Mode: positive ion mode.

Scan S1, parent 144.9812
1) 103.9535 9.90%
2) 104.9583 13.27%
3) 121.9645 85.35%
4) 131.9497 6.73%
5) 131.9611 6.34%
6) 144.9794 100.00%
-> Ion formula probably C2H7ClO3P+. Eluted at 460 s.

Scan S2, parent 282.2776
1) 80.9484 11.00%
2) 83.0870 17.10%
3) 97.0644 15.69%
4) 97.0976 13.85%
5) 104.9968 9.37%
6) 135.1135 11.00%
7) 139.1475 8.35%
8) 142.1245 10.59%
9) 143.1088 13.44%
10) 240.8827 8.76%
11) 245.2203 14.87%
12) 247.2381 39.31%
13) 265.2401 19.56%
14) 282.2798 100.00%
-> Mass differences fit H2O + NH3 to 247.2381. Fragments: 139.1475 C10H19+, 97.0644 C6H9O+, 83.0870 C6H11+. Ion formula probably C18H36NO+. Eluted at 438 s.

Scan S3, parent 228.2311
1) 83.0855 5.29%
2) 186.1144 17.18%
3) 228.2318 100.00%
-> Ion formula probably C14H30NO+. A better scan would help confirm this. Eluted at 436 s.

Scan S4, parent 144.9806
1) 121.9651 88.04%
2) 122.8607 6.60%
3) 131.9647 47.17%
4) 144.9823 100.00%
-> Ion formula probably C2H7ClO3P+. Some main peaks are unassigned, so the spectrum may be mixed. Eluted at 450 s.

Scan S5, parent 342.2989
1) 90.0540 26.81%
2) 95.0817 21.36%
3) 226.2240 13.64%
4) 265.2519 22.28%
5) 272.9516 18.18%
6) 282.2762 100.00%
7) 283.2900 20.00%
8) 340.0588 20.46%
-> Mass differences fit C2H4O2 to 282.2762. Fragment formulas: 282.2762 C18H36NO+, 265.2519 C18H33O+, 90.0540 C3H8NO2+. Ion formula probably C20H40NO3+. (p = 0.86). Eluted at 435 s.
Ranked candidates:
- 2-(hexadecanoylamino)ethyl acetate, CCCCCCCCCCCCCCCC(=O)NCCOC(C)=O as [M+H]+: 0.20
- acetyl (Z)-octadec-9-enoate, CCCCCCCCC=CCCCCCCCC(=O)OC(C)=O as [M+NH4]+: 0.03
- (1-amino-1-oxooctadecan-2-yl) acetate, CCCCCCCCCCCCCCCCC(OC(C)=O)C(N)=O as [M+H]+: 0.03
- other: 0.74

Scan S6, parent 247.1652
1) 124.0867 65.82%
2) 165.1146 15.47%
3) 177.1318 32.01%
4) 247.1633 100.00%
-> Ion formula C12H19N6+; adduct and structure open. A better scan would help confirm this. (p = 0.97). Eluted at 438 s.

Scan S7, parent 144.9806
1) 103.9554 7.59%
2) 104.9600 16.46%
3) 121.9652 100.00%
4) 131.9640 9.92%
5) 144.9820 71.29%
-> Likely inorganic or metal-containing ion. (p = 0.80). Eluted at 448 s.

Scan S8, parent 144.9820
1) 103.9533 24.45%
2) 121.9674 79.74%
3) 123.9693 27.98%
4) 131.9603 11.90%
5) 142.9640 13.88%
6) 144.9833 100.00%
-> Ion formula C5H2N2NaS+; adduct and structure open. A better scan would help confirm this. Some main peaks are unassigned, so the spectrum may be mixed. Eluted at 451 s.

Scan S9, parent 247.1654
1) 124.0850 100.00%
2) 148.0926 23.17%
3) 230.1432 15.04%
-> Ion formula C12H19N6+; adduct and structure open. A better scan would help confirm this. (p = 0.94). Eluted at 437 s.

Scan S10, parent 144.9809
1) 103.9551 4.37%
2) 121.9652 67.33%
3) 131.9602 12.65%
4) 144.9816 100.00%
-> Likely inorganic or metal-containing ion. (p = 0.80). Eluted at 450 s.

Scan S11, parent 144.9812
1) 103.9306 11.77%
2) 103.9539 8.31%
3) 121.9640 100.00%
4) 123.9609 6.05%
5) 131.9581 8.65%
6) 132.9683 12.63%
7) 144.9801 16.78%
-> Likely inorganic or metal-containing ion. (p = 0.80). Eluted at 462 s.

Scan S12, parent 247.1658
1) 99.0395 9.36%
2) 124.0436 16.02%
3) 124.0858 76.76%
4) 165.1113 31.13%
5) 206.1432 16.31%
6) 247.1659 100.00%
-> Ion formula C12H19N6+; adduct and structure open. A better scan would help confirm this. (p = 0.96). Eluted at 440 s.

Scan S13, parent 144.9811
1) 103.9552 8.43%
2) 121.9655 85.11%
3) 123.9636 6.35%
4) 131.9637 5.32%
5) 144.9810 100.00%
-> Likely inorganic or metal-containing ion. (p = 0.80). Eluted at 456 s.

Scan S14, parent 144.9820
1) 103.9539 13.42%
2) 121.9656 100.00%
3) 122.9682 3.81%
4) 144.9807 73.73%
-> Ion formula C5H2N2NaS+; adduct and structure open. A better scan would help confirm this. Some main peaks are unassigned, so the spectrum may be mixed. Eluted at 453 s.

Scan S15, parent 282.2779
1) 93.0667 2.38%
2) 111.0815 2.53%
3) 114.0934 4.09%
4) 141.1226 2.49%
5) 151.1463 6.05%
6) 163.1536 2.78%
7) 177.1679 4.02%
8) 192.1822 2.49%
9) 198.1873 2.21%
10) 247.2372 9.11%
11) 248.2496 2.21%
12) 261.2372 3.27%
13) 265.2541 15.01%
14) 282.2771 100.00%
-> Ion formula probably C18H36NO+. Eluted at 434 s.

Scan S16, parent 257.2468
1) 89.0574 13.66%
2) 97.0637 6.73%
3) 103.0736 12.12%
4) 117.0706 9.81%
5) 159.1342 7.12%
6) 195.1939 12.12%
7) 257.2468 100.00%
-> Likely formula C16H32O2 ([M+H]+, ion C16H33O2+). Eluted at 460 s.

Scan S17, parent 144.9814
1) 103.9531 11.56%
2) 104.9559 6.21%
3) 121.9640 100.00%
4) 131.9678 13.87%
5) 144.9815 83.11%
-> Likely inorganic or metal-containing ion. (p = 0.80). Eluted at 452 s.

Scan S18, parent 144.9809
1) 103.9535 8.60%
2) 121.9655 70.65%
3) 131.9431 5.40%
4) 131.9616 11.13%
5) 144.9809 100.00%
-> Likely inorganic or metal-containing ion. (p = 0.80). Eluted at 440 s.

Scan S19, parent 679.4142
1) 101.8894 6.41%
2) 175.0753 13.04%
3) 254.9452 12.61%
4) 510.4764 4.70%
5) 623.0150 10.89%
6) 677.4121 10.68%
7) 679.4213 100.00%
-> Ion formula probably C39H60NaO8+. Another ion of the same compound would help confirm this. Eluted at 446 s.

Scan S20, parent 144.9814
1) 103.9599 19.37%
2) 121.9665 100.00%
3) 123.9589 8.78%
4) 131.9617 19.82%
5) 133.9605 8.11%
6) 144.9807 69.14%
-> Likely inorganic or metal-containing ion. (p = 0.80). Eluted at 441 s.

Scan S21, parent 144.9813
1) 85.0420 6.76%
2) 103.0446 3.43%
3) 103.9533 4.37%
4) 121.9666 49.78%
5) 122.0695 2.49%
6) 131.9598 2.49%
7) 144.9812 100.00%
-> Likely inorganic or metal-containing ion. (p = 0.80). Eluted at 457 s.

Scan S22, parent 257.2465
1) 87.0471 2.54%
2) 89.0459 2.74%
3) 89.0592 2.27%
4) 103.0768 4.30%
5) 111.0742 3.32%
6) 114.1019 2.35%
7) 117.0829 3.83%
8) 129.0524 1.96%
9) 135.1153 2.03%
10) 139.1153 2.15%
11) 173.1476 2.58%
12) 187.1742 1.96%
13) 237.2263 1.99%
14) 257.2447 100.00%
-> Ion formula C16H33O2+; adduct and structure open. A better scan would help confirm this. Eluted at 458 s.

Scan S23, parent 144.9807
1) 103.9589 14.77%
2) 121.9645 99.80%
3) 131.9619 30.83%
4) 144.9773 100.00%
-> Likely inorganic or metal-containing ion. (p = 0.80). Eluted at 428 s.

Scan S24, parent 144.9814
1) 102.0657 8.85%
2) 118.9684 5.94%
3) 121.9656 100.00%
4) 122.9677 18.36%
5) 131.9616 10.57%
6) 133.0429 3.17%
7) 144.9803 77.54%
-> Likely inorganic or metal-containing ion. (p = 0.80). Eluted at 465 s.

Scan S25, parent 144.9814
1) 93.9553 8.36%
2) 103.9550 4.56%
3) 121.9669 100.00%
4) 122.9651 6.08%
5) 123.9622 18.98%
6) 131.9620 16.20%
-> Likely inorganic or metal-containing ion. (p = 0.80). Eluted at 441 s.

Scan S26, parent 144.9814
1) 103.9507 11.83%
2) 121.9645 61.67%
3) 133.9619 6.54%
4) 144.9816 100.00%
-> Ion formula probably C2H7ClO3P+. Eluted at 447 s.

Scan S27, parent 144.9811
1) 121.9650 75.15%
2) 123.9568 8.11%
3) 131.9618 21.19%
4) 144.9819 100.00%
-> Likely inorganic or metal-containing ion. (p = 0.80). Eluted at 442 s.

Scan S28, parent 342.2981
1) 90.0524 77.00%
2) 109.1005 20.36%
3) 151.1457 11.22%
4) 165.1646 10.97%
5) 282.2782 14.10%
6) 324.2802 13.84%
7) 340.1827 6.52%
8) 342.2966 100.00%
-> Mass differences fit C2H4O2 to 282.2782. Peaks explained: 282.2782 C18H36NO+, 165.1646 C12H21+, 109.1005 C8H13+. Likely formula C20H39NO3 ([M+H]+, ion C20H40NO3+). Eluted at 434 s.

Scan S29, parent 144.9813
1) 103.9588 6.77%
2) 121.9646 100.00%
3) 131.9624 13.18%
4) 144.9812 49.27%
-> Likely inorganic or metal-containing ion. (p = 0.80). Eluted at 452 s.

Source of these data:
Organism or sample type: Staphylococcus aureus
Instrument: maXis
Sample: material: bacterial isolate extract; extract: ethyl acetate/methanol 50/50, SPE Oasis HLB; clinical group: atopic dermatitis
Study: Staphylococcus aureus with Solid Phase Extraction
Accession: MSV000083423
